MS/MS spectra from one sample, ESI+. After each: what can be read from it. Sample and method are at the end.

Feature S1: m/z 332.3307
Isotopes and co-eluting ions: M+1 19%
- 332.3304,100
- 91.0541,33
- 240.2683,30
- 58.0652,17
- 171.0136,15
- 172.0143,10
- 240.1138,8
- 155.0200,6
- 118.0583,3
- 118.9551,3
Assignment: Tentatively Benzyl-dimethyl-tetradecylammonium, CCCCCCCCCCCCCC[N+](C)(C)Cc1ccccc1 or a related isomer (C23H42N, [M]+). Class: Benzene and substituted derivatives. Eluted at 624 s.
Possible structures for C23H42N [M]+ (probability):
Benzyl-dimethyl-tetradecylammonium, CCCCCCCCCCCCCC[N+](C)(C)Cc1ccccc1 (62%)
other (38%)
Fragment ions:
58.0652 = C3H8N+
91.0541 = C7H7+
240.2683 = C16H34N+ loss of C7H8
332.3304 = C23H42N+ precursor

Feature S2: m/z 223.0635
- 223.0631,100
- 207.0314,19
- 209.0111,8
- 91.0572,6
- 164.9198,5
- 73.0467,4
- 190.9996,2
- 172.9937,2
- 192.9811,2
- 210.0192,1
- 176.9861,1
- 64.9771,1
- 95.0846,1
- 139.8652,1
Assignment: Reads as siloxane background ion. Eluted at 625 s.

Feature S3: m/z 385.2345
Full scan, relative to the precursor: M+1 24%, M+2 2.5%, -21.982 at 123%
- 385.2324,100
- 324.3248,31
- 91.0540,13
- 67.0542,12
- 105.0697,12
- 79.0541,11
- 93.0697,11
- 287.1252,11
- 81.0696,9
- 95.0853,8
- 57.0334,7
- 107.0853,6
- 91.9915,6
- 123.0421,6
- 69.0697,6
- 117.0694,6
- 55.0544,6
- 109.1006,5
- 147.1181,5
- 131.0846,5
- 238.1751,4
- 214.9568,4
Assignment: C22H34NaO4+; most likely C22H34O4 as [M+Na]+. No structure assigned. Eluted at 625 s.
Fragment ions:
55.0544 = C4H7+
57.0334 = C3H5O+
67.0542 = C5H7+
69.0697 = C5H9+
79.0541 = C6H7+
81.0696 = C6H9+
91.0540 = C7H7+
93.0697 = C7H9+
95.0853 = C7H11+
105.0697 = C8H9+
107.0853 = C8H11+
109.1006 = C8H13+
117.0694 = C9H9+
123.0421 = C5H8NaO2+
131.0846 = C10H11+
287.1252 = C15H20NaO4+ loss of C7H14
385.2324 = C22H34NaO4+ precursor

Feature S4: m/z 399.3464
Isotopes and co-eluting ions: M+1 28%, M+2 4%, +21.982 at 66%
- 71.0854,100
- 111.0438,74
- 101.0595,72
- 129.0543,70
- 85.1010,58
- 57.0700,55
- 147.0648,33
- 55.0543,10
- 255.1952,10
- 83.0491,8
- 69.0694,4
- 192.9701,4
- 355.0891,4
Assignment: C24H47O4+; most likely C24H46O4 as [M+H]+. No structure assigned. Class: Fatty Acyls. Eluted at 625 s.
Possible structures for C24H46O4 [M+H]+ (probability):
bis(7-methyloctyl) hexanedioate, CC(C)CCCCCCOC(=O)CCCCC(=O)OCCCCCCC(C)C (16%)
dinonyl hexanedioate, CCCCCCCCCOC(=O)CCCCC(=O)OCCCCCCCCC (3%)
other (81%)
Fragment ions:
55.0543 = C4H7+
57.0700 = C4H9+
69.0694 = C5H9+
71.0854 = C5H11+
83.0491 = C5H7O+
85.1010 = C6H13+
101.0595 = C5H9O2+
111.0438 = C6H7O2+
129.0543 = C6H9O3+
147.0648 = C6H11O4+
255.1952 = C15H27O3+

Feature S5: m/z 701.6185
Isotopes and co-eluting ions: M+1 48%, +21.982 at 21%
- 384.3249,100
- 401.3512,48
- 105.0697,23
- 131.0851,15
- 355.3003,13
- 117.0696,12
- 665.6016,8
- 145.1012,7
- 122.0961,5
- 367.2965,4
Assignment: Best ion formula, uncertain: C44H81N2O4+. Class: Fatty Acyls. Eluted at 626 s.
Possible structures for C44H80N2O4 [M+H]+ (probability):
CCCCCCC(O)CCCCCCCCCCC(=O)NCc1cccc(CNC(=O)CCCCCCCCCCC(O)CCCCCC)c1 (33%)
other (67%)
Fragment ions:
105.0697 = C8H9+
117.0696 = C9H9+
122.0961 = C8H12N+
131.0851 = C10H11+
145.1012 = C11H13+
355.3003 = C25H39O+
384.3249 = C26H42NO+
401.3512 = C26H45N2O+

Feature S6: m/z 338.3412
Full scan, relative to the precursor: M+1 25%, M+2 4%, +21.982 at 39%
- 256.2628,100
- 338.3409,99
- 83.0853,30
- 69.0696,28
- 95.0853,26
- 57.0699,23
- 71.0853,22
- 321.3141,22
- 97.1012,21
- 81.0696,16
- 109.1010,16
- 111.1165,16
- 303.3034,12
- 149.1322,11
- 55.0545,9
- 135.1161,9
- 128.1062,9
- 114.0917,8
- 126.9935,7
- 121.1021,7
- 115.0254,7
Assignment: C22H44NO+; most likely C22H43NO as [M+H]+. No structure assigned. Eluted at 628 s.
Fragment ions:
55.0545 = C4H7+
57.0699 = C4H9+
69.0696 = C5H9+
71.0853 = C5H11+
81.0696 = C6H9+
83.0853 = C6H11+
95.0853 = C7H11+
97.1012 = C7H13+
109.1010 = C8H13+
111.1165 = C8H15+
114.0917 = C6H12NO+
128.1062 = C7H14NO+
135.1161 = C10H15+
149.1322 = C11H17+
256.2628 = C16H34NO+ loss of C6H10
303.3034 = C22H39+ loss of H2O + NH3
321.3141 = C22H41O+ loss of NH3
338.3409 = C22H44NO+ precursor

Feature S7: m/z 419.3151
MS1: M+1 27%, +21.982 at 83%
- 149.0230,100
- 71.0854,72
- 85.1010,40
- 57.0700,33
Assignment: C26H43O4+; most likely C26H42O4 as [M+H]+. No structure assigned. Class: Benzene and substituted derivatives. Eluted at 629 s.
Possible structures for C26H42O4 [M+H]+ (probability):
Diisononyl phthalate, CC(C)CCCCCCOC(=O)c1ccccc1C(=O)OCCCCCCC(C)C (30%)
Bis(3,5,5-trimethylhexyl) phthalate, CC(CCOC(=O)c1ccccc1C(=O)OCCC(C)CC(C)(C)C)CC(C)(C)C (5%)
bis(2,4-dimethylheptyl) benzene-1,2-dicarboxylate, CCCC(C)CC(C)COC(=O)c1ccccc1C(=O)OCC(C)CC(C)CCC (3%)
other (62%)
Fragment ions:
57.0700 = C4H9+
71.0854 = C5H11+
85.1010 = C6H13+
149.0230 = C8H5O3+

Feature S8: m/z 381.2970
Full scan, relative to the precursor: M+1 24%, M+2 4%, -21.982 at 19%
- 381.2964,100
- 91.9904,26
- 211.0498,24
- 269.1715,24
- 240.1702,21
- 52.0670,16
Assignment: Best ion formula, uncertain: C21H42NaO4+. Eluted at 629 s.

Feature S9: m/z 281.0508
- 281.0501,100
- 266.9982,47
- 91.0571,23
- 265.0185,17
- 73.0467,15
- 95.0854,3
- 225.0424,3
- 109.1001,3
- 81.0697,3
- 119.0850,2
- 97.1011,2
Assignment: Reads as siloxane background ion. Eluted at 630 s.

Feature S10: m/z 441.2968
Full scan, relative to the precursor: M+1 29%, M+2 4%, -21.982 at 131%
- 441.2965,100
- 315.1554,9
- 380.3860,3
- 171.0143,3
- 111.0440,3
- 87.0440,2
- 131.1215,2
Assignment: C26H42NaO4+; most likely C26H42O4 as [M+Na]+. No structure assigned. Class: Benzene and substituted derivatives. Eluted at 631 s.
Possible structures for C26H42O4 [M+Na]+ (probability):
Diisononyl phthalate, CC(C)CCCCCCOC(=O)c1ccccc1C(=O)OCCCCCCC(C)C (30%)
other (70%)
Fragment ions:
87.0440 = C4H7O2+
111.0440 = C6H7O2+
315.1554 = C17H24NaO4+
441.2965 = C26H42NaO4+ precursor

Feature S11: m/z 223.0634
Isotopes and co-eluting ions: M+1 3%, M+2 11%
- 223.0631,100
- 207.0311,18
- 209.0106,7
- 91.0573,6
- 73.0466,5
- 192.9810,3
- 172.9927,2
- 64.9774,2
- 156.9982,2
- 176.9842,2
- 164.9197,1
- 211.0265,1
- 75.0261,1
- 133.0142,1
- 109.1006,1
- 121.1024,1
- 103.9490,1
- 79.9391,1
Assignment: Reads as siloxane background ion. Eluted at 632 s.

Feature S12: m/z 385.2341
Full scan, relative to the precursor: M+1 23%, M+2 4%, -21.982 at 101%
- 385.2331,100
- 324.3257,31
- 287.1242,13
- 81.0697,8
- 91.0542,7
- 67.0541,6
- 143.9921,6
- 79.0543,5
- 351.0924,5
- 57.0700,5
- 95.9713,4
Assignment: Composition C22H34NaO4+; not identified further. Eluted at 632 s.

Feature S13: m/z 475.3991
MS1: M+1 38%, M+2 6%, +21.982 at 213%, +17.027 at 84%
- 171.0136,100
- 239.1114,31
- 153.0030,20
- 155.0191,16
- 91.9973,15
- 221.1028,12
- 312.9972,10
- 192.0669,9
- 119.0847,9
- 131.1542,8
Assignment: Low-mass fragments fit 131.1542 C7H19N2+, 119.0847 C9H11+. No confident formula. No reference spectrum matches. Eluted at 632 s.

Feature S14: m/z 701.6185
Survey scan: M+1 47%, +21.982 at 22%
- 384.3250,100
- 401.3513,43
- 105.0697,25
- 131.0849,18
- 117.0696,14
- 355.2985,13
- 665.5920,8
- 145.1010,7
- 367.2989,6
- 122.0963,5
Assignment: Best ion formula, uncertain: C44H81N2O4+. Class: Fatty Acyls. Eluted at 633 s.
Possible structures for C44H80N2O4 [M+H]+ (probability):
CCCCCCC(O)CCCCCCCCCCC(=O)NCc1cccc(CNC(=O)CCCCCCCCCCC(O)CCCCCC)c1 (33%)
other (67%)
Fragment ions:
105.0697 = C8H9+
117.0696 = C9H9+
122.0963 = C8H12N+
131.0849 = C10H11+
145.1010 = C11H13+
355.2985 = C25H39O+
367.2989 = C26H39O+
384.3250 = C26H42NO+
401.3513 = C26H45N2O+

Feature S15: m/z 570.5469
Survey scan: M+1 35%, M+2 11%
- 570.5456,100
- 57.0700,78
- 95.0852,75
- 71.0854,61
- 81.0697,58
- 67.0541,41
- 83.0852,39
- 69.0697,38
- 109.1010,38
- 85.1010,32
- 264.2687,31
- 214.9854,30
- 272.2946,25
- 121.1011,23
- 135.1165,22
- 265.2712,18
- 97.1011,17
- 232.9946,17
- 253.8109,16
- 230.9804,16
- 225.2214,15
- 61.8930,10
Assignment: Low-mass fragments fit 135.1165 C10H15+, 121.1011 C9H13+, 109.1010 C8H13+, 97.1011 C7H13+, 95.0852 C7H11+, 85.1010 C6H13+, 83.0852 C6H11+, 81.0697 C6H9+, 71.0854 C5H11+, 69.0697 C5H9+, 67.0541 C5H7+, 57.0700 C4H9+. Formula candidates: C35H72NO4+ (score 0.46, explains 81%). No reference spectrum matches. Eluted at 634 s.

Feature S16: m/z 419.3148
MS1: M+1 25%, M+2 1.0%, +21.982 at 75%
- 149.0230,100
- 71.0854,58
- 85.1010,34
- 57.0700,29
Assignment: C26H43O4+; most likely C26H42O4 as [M+H]+. No structure assigned. Class: Benzene and substituted derivatives. Eluted at 636 s.
Possible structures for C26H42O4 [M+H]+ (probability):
Diisononyl phthalate, CC(C)CCCCCCOC(=O)c1ccccc1C(=O)OCCCCCCC(C)C (30%)
Bis(3,5,5-trimethylhexyl) phthalate, CC(CCOC(=O)c1ccccc1C(=O)OCCC(C)CC(C)(C)C)CC(C)(C)C (5%)
bis(2,4-dimethylheptyl) benzene-1,2-dicarboxylate, CCCC(C)CC(C)COC(=O)c1ccccc1C(=O)OCC(C)CC(C)CCC (3%)
other (62%)
Fragment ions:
57.0700 = C4H9+
71.0854 = C5H11+
85.1010 = C6H13+
149.0230 = C8H5O3+

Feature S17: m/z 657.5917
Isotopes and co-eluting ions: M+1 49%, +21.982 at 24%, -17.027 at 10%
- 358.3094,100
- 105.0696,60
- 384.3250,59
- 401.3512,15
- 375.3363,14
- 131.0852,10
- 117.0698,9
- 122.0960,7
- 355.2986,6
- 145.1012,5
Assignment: Best ion formula, uncertain: C42H77N2O3+. Eluted at 636 s.
Fragment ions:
105.0696 = C8H9+
117.0698 = C9H9+
122.0960 = C8H12N+
131.0852 = C10H11+
145.1012 = C11H13+
355.2986 = C25H39O+
358.3094 = C24H40NO+
375.3363 = C24H43N2O+
384.3250 = C26H42NO+
401.3512 = C26H45N2O+

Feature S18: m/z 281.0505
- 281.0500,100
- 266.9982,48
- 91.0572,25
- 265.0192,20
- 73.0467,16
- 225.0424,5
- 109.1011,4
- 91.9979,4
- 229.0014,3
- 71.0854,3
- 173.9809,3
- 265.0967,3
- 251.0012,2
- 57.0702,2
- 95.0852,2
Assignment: Reads as siloxane background ion. Eluted at 637 s.

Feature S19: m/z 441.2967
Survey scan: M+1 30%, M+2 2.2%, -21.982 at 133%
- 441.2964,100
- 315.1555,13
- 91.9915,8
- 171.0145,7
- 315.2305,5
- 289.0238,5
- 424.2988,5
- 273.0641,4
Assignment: C26H42NaO4+; most likely C26H42O4 as [M+Na]+. No structure assigned. Eluted at 638 s.

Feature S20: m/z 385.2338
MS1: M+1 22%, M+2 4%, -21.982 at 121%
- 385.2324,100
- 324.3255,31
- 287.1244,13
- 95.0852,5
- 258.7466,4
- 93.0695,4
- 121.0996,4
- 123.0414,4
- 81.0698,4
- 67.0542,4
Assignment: Best ion formula, uncertain: C22H34NaO4+. Eluted at 639 s.

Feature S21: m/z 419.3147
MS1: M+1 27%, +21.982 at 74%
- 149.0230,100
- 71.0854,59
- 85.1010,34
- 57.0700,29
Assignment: C26H43O4+; most likely C26H42O4 as [M+H]+. No structure assigned. Class: Benzene and substituted derivatives. Eluted at 643 s.
Possible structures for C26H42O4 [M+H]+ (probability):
Diisononyl phthalate, CC(C)CCCCCCOC(=O)c1ccccc1C(=O)OCCCCCCC(C)C (30%)
Bis(3,5,5-trimethylhexyl) phthalate, CC(CCOC(=O)c1ccccc1C(=O)OCCC(C)CC(C)(C)C)CC(C)(C)C (5%)
bis(2,4-dimethylheptyl) benzene-1,2-dicarboxylate, CCCC(C)CC(C)COC(=O)c1ccccc1C(=O)OCC(C)CC(C)CCC (3%)
other (62%)
Fragment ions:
57.0700 = C4H9+
71.0854 = C5H11+
85.1010 = C6H13+
149.0230 = C8H5O3+

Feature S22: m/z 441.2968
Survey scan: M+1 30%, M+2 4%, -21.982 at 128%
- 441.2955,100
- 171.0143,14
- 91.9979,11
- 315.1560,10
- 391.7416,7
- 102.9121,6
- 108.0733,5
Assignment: Best ion formula, uncertain: C26H42NaO4+. This scan alone may not settle the call. Eluted at 646 s.

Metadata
Species: Homo sapiens
MS platform: Thermo Q Exactive Orbitrap
Genotype: wild type
Method: reversed phase C18, positive mode
Time: 24 hours
Material: lung cancer cells
Strain: A549
Sample: treatment: 10pc FBS and [U-13C6] glucose
Study: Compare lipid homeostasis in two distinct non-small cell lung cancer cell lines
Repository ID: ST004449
